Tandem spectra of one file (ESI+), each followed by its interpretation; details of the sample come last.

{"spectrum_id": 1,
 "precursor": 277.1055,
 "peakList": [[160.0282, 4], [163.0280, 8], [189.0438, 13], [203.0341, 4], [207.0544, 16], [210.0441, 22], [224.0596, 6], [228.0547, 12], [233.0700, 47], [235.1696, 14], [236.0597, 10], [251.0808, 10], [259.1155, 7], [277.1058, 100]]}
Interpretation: Tentative composition C10H22KO6+. Another ion of the same compound would help confirm this. Collision energy 20.

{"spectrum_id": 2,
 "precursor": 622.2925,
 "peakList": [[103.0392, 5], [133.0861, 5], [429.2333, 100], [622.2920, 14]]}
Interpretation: Ion C24H48NO17+, likely [M+NH4]+ of C24H44O17; structure open. (p = 0.78). Collision energy 15.
Peak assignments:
  622.2920 C24H48NO17+ (precursor)
  429.2333 C18H37O11+
  133.0861 C6H13O3+
  103.0392 C4H7O3+
Possible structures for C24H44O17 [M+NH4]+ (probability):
  O=C(COCCOCCOCCOCCOCCOCCOCCOCCO)OC1OC(C(=O)O)C(O)C(O)C1O (in silico), p=0.17
  not listed, p=0.83

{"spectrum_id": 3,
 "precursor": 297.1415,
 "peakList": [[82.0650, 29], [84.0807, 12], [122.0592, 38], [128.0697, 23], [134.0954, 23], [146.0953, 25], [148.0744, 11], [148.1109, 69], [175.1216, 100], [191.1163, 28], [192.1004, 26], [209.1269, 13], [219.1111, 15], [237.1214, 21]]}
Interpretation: Tentative composition C12H22N2NaO5+. Another ion of the same compound would help confirm this. (p = 0.72). Collision energy 30.
Peak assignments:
  237.1214 C10H18N2NaO3+ loss of C2H4O2
  219.1111 C10H16N2NaO2+ loss of C2H6O3
  209.1269 C9H18N2NaO2+ loss of C3H4O3
  192.1004 C9H15NNaO2+
  191.1163 C9H16N2NaO+
  175.1216 C9H16N2Na+
  148.1109 C8H15NNa+
  148.0744 C7H11NNaO+
  84.0807 C5H10N+
  82.0650 C5H8N+

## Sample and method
Study organism: Homo sapiens
Dataset: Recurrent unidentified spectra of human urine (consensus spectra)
